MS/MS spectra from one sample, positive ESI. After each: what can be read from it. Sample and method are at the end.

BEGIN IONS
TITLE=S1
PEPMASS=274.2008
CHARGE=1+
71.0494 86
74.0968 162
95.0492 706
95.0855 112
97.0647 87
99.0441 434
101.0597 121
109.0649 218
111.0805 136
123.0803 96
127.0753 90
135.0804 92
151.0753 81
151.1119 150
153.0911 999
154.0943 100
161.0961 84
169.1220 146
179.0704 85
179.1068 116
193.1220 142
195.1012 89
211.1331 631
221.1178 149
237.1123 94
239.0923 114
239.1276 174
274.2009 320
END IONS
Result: Composition C14H28NO4+; not identified further. This scan alone may not settle the call. Estimated probability 0.93. RT 1.7 min.
Annotated peaks: 71.0494: C4H7O+; 95.0492: C6H7O+; 95.0855: C7H11+; 97.0647: C6H9O+; 99.0441: C5H7O2+; 101.0597: C5H9O2+; 109.0649: C7H9O+; 111.0805: C7H11O+; 123.0803: C8H11O+; 127.0753: C7H11O2+; 135.0804: C9H11O+; 161.0961: C11H13O+; 169.1220: C10H17O2+; 179.1068: C11H15O2+ (loss of C3H13NO2); 193.1220: C12H17O2+ (loss of C2H11NO2); 211.1331: C12H19O3+ (loss of C2H9NO); 274.2009: precursor

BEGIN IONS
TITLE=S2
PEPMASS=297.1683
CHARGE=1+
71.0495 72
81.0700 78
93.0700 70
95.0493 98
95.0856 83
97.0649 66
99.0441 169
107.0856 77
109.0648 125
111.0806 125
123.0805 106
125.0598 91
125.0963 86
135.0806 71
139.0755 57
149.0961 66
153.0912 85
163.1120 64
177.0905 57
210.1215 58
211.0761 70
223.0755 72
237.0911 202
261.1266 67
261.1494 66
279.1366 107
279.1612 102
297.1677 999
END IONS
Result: Ion formula probably C16H25O5+. This scan alone may not settle the call. Estimated probability 0.65. RT 2.1 min.
Annotated peaks: 71.0495: C4H7O+; 81.0700: C6H9+; 93.0700: C7H9+; 95.0493: C6H7O+; 95.0856: C7H11+; 97.0649: C6H9O+; 99.0441: C5H7O2+; 107.0856: C8H11+; 109.0648: C7H9O+; 111.0806: C7H11O+; 123.0805: C8H11O+; 125.0598: C7H9O2+; 125.0963: C8H13O+; 135.0806: C9H11O+; 139.0755: C8H11O2+; 149.0961: C10H13O+; 153.0912: C9H13O2+; 163.1120: C11H15O+; 177.0905: C11H13O2+; 261.1494: C16H21O3+ (loss of 2 H2O); 279.1612: C16H23O4+ (loss of H2O); 297.1677: precursor

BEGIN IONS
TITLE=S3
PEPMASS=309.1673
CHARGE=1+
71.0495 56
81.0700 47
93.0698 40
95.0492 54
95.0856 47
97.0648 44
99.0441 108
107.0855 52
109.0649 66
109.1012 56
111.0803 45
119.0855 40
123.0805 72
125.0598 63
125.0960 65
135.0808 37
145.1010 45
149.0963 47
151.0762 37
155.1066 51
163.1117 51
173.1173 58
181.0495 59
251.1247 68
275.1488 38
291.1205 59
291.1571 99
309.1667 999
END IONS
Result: C15H26NaO5+; most likely C15H26O5 as [M+Na]+. No structure assigned. This scan alone may not settle the call. Estimated probability 0.87. RT 2.0 min.
Annotated peaks: 71.0495: C4H7O+; 81.0700: C6H9+; 93.0698: C7H9+; 95.0492: C6H7O+; 95.0856: C7H11+; 97.0648: C6H9O+; 99.0441: C5H7O2+; 107.0855: C8H11+; 109.0649: C7H9O+; 109.1012: C8H13+; 111.0803: C7H11O+; 119.0855: C9H11+; 123.0805: C8H11O+; 125.0598: C7H9O2+; 125.0960: C8H13O+; 135.0808: C9H11O+; 145.1010: C11H13+; 149.0963: C10H13O+; 151.0762: C9H11O2+; 155.1066: C9H15O2+; 163.1117: C11H15O+; 173.1173: C9H17O3+; 251.1247: C12H20NaO4+ (loss of C3H6O); 291.1571: C15H24NaO4+ (loss of H2O); 309.1667: precursor

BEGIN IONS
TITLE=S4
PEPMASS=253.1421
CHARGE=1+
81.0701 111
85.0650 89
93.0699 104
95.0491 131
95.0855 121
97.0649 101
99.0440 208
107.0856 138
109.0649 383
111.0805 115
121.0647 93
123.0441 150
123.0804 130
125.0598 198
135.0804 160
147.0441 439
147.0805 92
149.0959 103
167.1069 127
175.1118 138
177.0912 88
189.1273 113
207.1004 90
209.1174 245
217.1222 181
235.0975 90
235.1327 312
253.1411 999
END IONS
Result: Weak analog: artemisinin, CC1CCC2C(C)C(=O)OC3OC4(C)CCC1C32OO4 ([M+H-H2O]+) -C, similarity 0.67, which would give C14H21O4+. Formula candidates: C14H21O4+ (92% of fragment height). The first would be C14H20O4 as [M+H]+. Under C14H21O4+: assigned ions: 235.1327 C14H19O3+, 217.1222 C14H17O2+, 209.1174 C12H17O3+, 207.1004 C12H15O3+, 189.1273 C13H17O+, 177.0912 C11H13O2+, 175.1118 C12H15O+, 167.1069 C10H15O2+, 149.0959 C10H13O+, 147.0805 C10H11O+, 135.0804 C9H11O+, 125.0598 C7H9O2+, 123.0804 C8H11O+, 123.0441 C7H7O2+, 121.0647 C8H9O+, 111.0805 C7H11O+, 109.0649 C7H9O+, 107.0856 C8H11+, 99.0440 C5H7O2+, 97.0649 C6H9O+, 95.0855 C7H11+, 95.0491 C6H7O+, 93.0699 C7H9+, 85.0650 C5H9O+, 81.0701 C6H9+. Mass differences fit H2O to 235.1327, 2 H2O to 217.1222, CH2O2 + H2O to 189.1273, C6H10O4 to 107.0856. RT 2.2 min.

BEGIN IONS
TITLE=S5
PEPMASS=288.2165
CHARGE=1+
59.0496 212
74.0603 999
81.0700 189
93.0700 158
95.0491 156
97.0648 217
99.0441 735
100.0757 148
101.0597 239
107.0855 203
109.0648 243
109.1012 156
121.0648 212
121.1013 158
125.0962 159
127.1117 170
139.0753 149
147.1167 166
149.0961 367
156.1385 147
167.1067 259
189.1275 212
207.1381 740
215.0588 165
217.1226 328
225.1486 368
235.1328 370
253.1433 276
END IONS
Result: Ion formula probably C15H30NO4+. This scan alone may not settle the call. Estimated probability 0.78. RT 2.0 min.
Annotated peaks: 59.0496: C3H7O+; 81.0700: C6H9+; 93.0700: C7H9+; 95.0491: C6H7O+; 97.0648: C6H9O+; 99.0441: C5H7O2+; 101.0597: C5H9O2+; 107.0855: C8H11+; 109.0648: C7H9O+; 109.1012: C8H13+; 121.0648: C8H9O+; 121.1013: C9H13+; 125.0962: C8H13O+; 127.1117: C8H15O+; 139.0753: C8H11O2+; 147.1167: C11H15+; 149.0961: C10H13O+; 156.1385: C9H18NO+; 189.1275: C13H17O+ (loss of C2H13NO3); 207.1381: C13H19O2+ (loss of C2H11NO2); 225.1486: C13H21O3+ (loss of C2H9NO)

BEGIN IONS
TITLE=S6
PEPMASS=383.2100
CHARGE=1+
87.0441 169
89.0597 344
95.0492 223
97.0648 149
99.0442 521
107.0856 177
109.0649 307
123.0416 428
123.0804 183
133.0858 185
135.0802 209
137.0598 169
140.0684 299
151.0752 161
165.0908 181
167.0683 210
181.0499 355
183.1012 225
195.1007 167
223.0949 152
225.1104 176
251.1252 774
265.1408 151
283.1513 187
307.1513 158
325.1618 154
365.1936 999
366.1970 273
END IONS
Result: Small ions: 107.0856 C8H11+, 89.0597 C4H9O2+, 87.0441 C4H7O2+. RT 2.2 min.

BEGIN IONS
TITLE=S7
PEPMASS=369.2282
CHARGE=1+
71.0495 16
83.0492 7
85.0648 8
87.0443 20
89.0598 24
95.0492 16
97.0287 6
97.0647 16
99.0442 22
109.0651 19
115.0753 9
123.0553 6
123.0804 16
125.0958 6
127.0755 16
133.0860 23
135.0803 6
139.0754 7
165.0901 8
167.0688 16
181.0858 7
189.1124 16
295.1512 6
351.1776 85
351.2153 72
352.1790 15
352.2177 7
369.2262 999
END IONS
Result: C20H33O6+; most likely C20H32O6 as [M+H]+. No structure assigned. This scan alone may not settle the call. Estimated probability 0.73. RT 1.9 min.
Annotated peaks: 71.0495: C4H7O+; 83.0492: C5H7O+; 85.0648: C5H9O+; 87.0443: C4H7O2+; 89.0598: C4H9O2+; 95.0492: C6H7O+; 97.0287: C5H5O2+; 97.0647: C6H9O+; 99.0442: C5H7O2+; 109.0651: C7H9O+; 115.0753: C6H11O2+; 123.0804: C8H11O+; 125.0958: C8H13O+; 127.0755: C7H11O2+; 133.0860: C6H13O3+; 135.0803: C9H11O+; 139.0754: C8H11O2+; 165.0901: C10H13O2+; 181.0858: C10H13O3+; 189.1124: C9H17O4+; 351.2153: C20H31O5+ (loss of H2O); 369.2262: precursor

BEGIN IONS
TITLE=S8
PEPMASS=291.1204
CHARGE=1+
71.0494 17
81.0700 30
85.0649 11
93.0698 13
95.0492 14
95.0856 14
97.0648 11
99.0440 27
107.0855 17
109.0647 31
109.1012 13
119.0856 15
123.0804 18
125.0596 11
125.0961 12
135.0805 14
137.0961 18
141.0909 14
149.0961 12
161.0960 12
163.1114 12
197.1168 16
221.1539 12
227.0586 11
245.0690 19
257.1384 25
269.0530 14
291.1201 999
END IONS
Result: C14H20NaO5+; most likely C14H20O5 as [M+Na]+. No structure assigned. This scan alone may not settle the call. Estimated probability 0.73. RT 2.3 min.
Annotated peaks: 71.0494: C4H7O+; 81.0700: C6H9+; 85.0649: C5H9O+; 93.0698: C7H9+; 95.0492: C6H7O+; 95.0856: C7H11+; 97.0648: C6H9O+; 99.0440: C5H7O2+; 107.0855: C8H11+; 109.0647: C7H9O+; 109.1012: C8H13+; 119.0856: C9H11+; 123.0804: C8H11O+; 125.0596: C7H9O2+; 125.0961: C8H13O+; 135.0805: C9H11O+; 137.0961: C9H13O+; 141.0909: C8H13O2+; 149.0961: C10H13O+; 161.0960: C11H13O+; 163.1114: C11H15O+; 197.1168: C11H17O3+ (loss of C3H3NaO2); 291.1201: precursor

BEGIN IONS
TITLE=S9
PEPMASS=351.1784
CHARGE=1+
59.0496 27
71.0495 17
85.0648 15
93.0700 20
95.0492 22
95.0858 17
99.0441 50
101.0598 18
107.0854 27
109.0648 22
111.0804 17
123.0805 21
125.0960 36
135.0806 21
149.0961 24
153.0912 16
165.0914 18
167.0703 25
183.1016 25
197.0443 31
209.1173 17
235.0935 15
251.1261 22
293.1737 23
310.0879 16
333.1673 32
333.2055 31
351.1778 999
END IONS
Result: C17H28NaO6+; most likely C17H28O6 as [M+Na]+. No structure assigned. This scan alone may not settle the call. Estimated probability 0.74. RT 2.3 min.
Annotated peaks: 59.0496: C3H7O+; 71.0495: C4H7O+; 85.0648: C5H9O+; 93.0700: C7H9+; 95.0492: C6H7O+; 95.0858: C7H11+; 99.0441: C5H7O2+; 101.0598: C5H9O2+; 107.0854: C8H11+; 109.0648: C7H9O+; 111.0804: C7H11O+; 123.0805: C8H11O+; 125.0960: C8H13O+; 135.0806: C9H11O+; 149.0961: C10H13O+; 153.0912: C9H13O2+; 165.0914: C10H13O2+; 167.0703: C9H11O3+; 183.1016: C10H15O3+; 197.0443: C9H9O5+; 209.1173: C12H17O3+; 235.0935: C11H16NaO4+; 333.1673: C17H26NaO5+ (loss of H2O); 351.1778: precursor

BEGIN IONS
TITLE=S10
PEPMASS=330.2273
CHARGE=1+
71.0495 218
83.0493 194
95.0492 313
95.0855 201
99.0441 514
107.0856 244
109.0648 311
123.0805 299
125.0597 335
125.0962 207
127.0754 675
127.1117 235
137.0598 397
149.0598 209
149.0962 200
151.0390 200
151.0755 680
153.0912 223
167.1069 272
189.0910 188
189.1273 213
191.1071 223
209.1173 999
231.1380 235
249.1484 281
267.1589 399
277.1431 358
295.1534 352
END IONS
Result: Ion formula probably C17H32NO5+. This scan alone may not settle the call. Estimated probability 0.69. RT 2.1 min.
Annotated peaks: 71.0495: C4H7O+; 83.0493: C5H7O+; 95.0492: C6H7O+; 95.0855: C7H11+; 99.0441: C5H7O2+; 107.0856: C8H11+; 109.0648: C7H9O+; 123.0805: C8H11O+; 125.0597: C7H9O2+; 125.0962: C8H13O+; 127.0754: C7H11O2+; 127.1117: C8H15O+; 137.0598: C8H9O2+; 149.0598: C9H9O2+; 149.0962: C10H13O+; 151.0390: C8H7O3+; 151.0755: C9H11O2+; 153.0912: C9H13O2+; 167.1069: C10H15O2+; 231.1380: C15H19O2+ (loss of C2H13NO3); 249.1484: C15H21O3+ (loss of C2H11NO2); 267.1589: C15H23O4+ (loss of C2H9NO)

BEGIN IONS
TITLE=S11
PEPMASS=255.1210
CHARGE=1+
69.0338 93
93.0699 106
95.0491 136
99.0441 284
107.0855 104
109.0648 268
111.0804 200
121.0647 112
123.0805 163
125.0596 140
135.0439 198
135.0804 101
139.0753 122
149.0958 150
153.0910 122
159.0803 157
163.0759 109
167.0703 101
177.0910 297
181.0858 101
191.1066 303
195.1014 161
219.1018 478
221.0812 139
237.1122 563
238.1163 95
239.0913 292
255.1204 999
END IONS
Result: Formula candidates: C13H19O5+ (100% of fragment height). The first would be C13H18O5 as [M+H]+. Under C13H19O5+: fragments: 239.0913 C12H15O5+, 237.1122 C13H17O4+, 221.0812 C12H13O4+, 219.1018 C13H15O3+, 195.1014 C11H15O3+, 191.1066 C12H15O2+, 181.0858 C10H13O3+, 177.0910 C11H13O2+, 167.0703 C9H11O3+, 163.0759 C10H11O2+, 159.0803 C11H11O+, 153.0910 C9H13O2+, 149.0958 C10H13O+, 139.0753 C8H11O2+, 135.0804 C9H11O+, 135.0439 C8H7O2+, 125.0596 C7H9O2+, 123.0805 C8H11O+, 121.0647 C8H9O+, 111.0804 C7H11O+, 109.0648 C7H9O+, 107.0855 C8H11+, 99.0441 C5H7O2+, 95.0491 C6H7O+, 93.0699 C7H9+, 69.0338 C4H5O+. RT 1.9 min.

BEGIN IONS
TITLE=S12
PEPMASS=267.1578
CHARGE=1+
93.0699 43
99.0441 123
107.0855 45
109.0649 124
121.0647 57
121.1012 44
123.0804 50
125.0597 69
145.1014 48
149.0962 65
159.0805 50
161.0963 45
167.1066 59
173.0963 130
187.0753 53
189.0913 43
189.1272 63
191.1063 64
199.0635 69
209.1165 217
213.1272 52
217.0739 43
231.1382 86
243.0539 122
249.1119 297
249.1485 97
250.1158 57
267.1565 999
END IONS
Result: Mass differences fit H2O to 249.1485, 2 H2O to 231.1382, 3 H2O to 213.1272, C6H10O4 to 121.1012. Small ions: 145.1014 C11H13+, 121.1012 C9H13+, 107.0855 C8H11+, 93.0699 C7H9+. RT 1.9 min.

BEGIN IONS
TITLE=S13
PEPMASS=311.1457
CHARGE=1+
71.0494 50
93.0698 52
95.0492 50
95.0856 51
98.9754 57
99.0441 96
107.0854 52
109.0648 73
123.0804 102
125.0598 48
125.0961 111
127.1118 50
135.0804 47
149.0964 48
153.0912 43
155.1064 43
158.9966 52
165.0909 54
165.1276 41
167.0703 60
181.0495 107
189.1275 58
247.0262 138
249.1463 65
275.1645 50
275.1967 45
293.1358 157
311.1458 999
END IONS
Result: C14H24NaO6+; most likely C14H24O6 as [M+Na]+. No structure assigned. This scan alone may not settle the call. Estimated probability 0.89. RT 2.0 min.
Annotated peaks: 71.0494: C4H7O+; 93.0698: C7H9+; 95.0492: C6H7O+; 95.0856: C7H11+; 99.0441: C5H7O2+; 107.0854: C8H11+; 109.0648: C7H9O+; 123.0804: C8H11O+; 125.0598: C7H9O2+; 125.0961: C8H13O+; 127.1118: C8H15O+; 135.0804: C9H11O+; 149.0964: C10H13O+; 153.0912: C9H13O2+; 155.1064: C9H15O2+; 165.0909: C10H13O2+; 165.1276: C11H17O+; 167.0703: C9H11O3+; 189.1275: C13H17O+; 249.1463: C13H22NaO3+ (loss of CH2O3); 293.1358: C14H22NaO5+ (loss of H2O); 311.1458: precursor
Ranked candidates for C14H24O6 [M+Na]+: 3,10-dihydroxy-4,9-dimethyldodec-6-enedioic acid, CC(CC=CCC(C)C(O)CC(=O)O)C(O)CC(=O)O (22%); not listed (78%)

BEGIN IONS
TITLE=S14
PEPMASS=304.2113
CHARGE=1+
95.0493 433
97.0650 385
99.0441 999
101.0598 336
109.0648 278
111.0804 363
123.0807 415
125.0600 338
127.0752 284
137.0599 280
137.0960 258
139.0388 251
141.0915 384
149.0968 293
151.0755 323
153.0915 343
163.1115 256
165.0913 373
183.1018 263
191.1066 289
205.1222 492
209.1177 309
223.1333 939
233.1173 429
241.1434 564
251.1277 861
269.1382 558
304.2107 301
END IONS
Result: Ion formula probably C15H30NO5+. This ion alone may not settle the call. Estimated probability 0.63. RT 1.8 min.
Annotated peaks: 95.0493: C6H7O+; 97.0650: C6H9O+; 99.0441: C5H7O2+; 101.0598: C5H9O2+; 109.0648: C7H9O+; 111.0804: C7H11O+; 123.0807: C8H11O+; 125.0600: C7H9O2+; 127.0752: C7H11O2+; 137.0599: C8H9O2+; 137.0960: C9H13O+; 139.0388: C7H7O3+; 141.0915: C8H13O2+; 149.0968: C10H13O+; 151.0755: C9H11O2+; 153.0915: C9H13O2+; 163.1115: C11H15O+; 165.0913: C10H13O2+; 191.1066: C12H15O2+; 205.1222: C13H17O2+ (loss of C2H13NO3); 209.1177: C12H17O3+ (loss of C3H13NO2); 223.1333: C13H19O3+ (loss of C2H11NO2); 241.1434: C13H21O4+ (loss of C2H9NO); 304.2107: precursor

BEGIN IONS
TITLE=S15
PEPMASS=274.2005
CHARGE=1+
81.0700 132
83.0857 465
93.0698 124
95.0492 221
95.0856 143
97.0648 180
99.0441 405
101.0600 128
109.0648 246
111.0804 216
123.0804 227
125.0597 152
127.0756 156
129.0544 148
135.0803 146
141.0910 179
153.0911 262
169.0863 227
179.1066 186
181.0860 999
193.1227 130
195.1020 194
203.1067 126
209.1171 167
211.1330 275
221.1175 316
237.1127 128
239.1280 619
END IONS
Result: Ion formula probably C14H28NO4+. Estimated probability 0.81. RT 1.9 min.
Annotated peaks: 81.0700: C6H9+; 83.0857: C6H11+; 93.0698: C7H9+; 95.0492: C6H7O+; 95.0856: C7H11+; 97.0648: C6H9O+; 99.0441: C5H7O2+; 101.0600: C5H9O2+; 109.0648: C7H9O+; 111.0804: C7H11O+; 123.0804: C8H11O+; 125.0597: C7H9O2+; 127.0756: C7H11O2+; 129.0544: C6H9O3+; 135.0803: C9H11O+; 141.0910: C8H13O2+; 179.1066: C11H15O2+ (loss of C3H13NO2); 193.1227: C12H17O2+ (loss of C2H11NO2); 211.1330: C12H19O3+ (loss of C2H9NO)

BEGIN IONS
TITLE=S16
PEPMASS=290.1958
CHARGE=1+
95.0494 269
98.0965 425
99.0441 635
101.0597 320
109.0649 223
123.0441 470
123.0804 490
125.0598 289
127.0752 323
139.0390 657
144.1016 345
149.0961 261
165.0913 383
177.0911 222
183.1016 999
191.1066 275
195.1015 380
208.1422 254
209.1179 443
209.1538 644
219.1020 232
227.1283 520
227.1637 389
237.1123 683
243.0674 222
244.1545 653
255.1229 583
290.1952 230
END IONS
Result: Ion formula probably C14H28NO5+. This ion alone may not settle the call. Estimated probability 0.80. RT 1.8 min.
Annotated peaks: 95.0494: C6H7O+; 98.0965: C6H12N+; 99.0441: C5H7O2+; 101.0597: C5H9O2+; 109.0649: C7H9O+; 123.0441: C7H7O2+; 123.0804: C8H11O+; 125.0598: C7H9O2+; 127.0752: C7H11O2+; 139.0390: C7H7O3+; 144.1016: C7H14NO2+; 149.0961: C10H13O+; 177.0911: C11H13O2+; 191.1066: C12H15O2+ (loss of C2H13NO3); 195.1015: C11H15O3+ (loss of C3H13NO2); 209.1179: C12H17O3+ (loss of C2H11NO2); 209.1538: C13H21O2+ (loss of CH7NO3); 227.1283: C12H19O4+ (loss of C2H9NO); 227.1637: C13H23O3+ (loss of CH5NO2); 244.1545: C12H22NO4+ (loss of C2H6O); 290.1952: precursor

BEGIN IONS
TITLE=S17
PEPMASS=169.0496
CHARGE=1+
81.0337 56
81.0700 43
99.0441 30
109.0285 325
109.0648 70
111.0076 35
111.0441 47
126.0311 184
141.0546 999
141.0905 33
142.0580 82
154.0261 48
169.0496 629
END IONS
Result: C8H9O4+; most likely C8H8O4 as [M+H]+. No structure assigned. Estimated probability 0.83. RT 1.7 min.
Annotated peaks: 81.0337: C5H5O+ (loss of C3H4O3); 81.0700: C6H9+ (loss of C2O4); 109.0285: C6H5O2+ (loss of C2H4O2); 111.0441: C6H7O2+ (loss of C2H2O2); 126.0311: C6H6O3+•; 141.0546: C7H9O3+ (loss of CO); 169.0496: precursor
Ranked candidates for C8H8O4 [M+H]+: 2,6-Dimethoxyquinone, COC1=CC(=O)C=C(OC)C1=O (30%); 2,5-Dimethoxy-1,4-benzoquinone, COC1=CC(=O)C(OC)=CC1=O (17%); 4,5-dimethoxycyclohexa-3,5-diene-1,2-dione, COC1=CC(=O)C(=O)C=C1OC (9%); 3,5-dimethoxycyclohexa-3,5-diene-1,2-dione, COC1=CC(=O)C(=O)C(OC)=C1 (5%); not listed (39%)

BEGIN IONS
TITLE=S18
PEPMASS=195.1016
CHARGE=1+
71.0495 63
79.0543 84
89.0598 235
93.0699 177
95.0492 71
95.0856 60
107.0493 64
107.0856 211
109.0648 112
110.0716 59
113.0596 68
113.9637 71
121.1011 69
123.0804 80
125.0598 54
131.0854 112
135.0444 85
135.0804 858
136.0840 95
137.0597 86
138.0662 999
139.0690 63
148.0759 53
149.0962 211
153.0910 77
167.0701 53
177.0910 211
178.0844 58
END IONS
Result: C11H15O3+; most likely C11H14O3 as [M+H]+. No structure assigned. Estimated probability 0.75. RT 1.6 min.
Annotated peaks: 71.0495: C4H7O+; 79.0543: C6H7+; 93.0699: C7H9+; 95.0492: C6H7O+; 95.0856: C7H11+; 107.0493: C7H7O+ (loss of C4H8O2); 107.0856: C8H11+ (loss of C3H4O3); 109.0648: C7H9O+ (loss of C4H6O2); 113.0596: C6H9O2+ (loss of C5H6O); 121.1011: C9H13+ (loss of C2H2O3); 123.0804: C8H11O+ (loss of C3H4O2); 125.0598: C7H9O2+ (loss of C4H6O); 131.0854: C10H11+ (loss of CH2O2 + H2O); 135.0444: C8H7O2+ (loss of C3H8O); 135.0804: C9H11O+ (loss of C2H4O2); 137.0597: C8H9O2+ (loss of C3H6O); 149.0962: C10H13O+ (loss of CH2O2); 153.0910: C9H13O2+ (loss of C2H2O); 167.0701: C9H11O3+ (loss of C2H4); 177.0910: C11H13O2+ (loss of H2O)

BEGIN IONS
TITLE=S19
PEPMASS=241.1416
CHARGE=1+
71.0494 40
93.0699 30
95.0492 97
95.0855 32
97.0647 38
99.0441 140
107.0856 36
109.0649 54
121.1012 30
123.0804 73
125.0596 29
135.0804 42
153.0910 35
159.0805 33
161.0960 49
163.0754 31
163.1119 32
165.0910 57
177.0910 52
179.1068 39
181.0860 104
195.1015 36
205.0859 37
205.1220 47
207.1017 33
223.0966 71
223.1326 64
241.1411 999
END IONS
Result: Formula candidates: C13H21O4+ (90% of fragment height). The first would be C13H20O4 as [M+H]+. Under C13H21O4+: main product ions: 223.1326 C13H19O3+, 207.1017 C12H15O3+, 205.1220 C13H17O2+, 195.1015 C11H15O3+, 181.0860 C10H13O3+, 179.1068 C11H15O2+, 177.0910 C11H13O2+, 165.0910 C10H13O2+, 163.1119 C11H15O+, 163.0754 C10H11O2+, 161.0960 C11H13O+, 159.0805 C11H11O+, 153.0910 C9H13O2+, 135.0804 C9H11O+, 125.0596 C7H9O2+, 123.0804 C8H11O+, 121.1012 C9H13+, 109.0649 C7H9O+, 107.0856 C8H11+, 99.0441 C5H7O2+, 97.0647 C6H9O+, 95.0855 C7H11+, 95.0492 C6H7O+, 93.0699 C7H9+, 71.0494 C4H7O+. RT 1.7 min.

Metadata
Sample origin: Homo sapiens
MS platform: Q Exactive
Material: arm skin swab
Time: day 6
Extract: ethanol-water (9:1)
Method: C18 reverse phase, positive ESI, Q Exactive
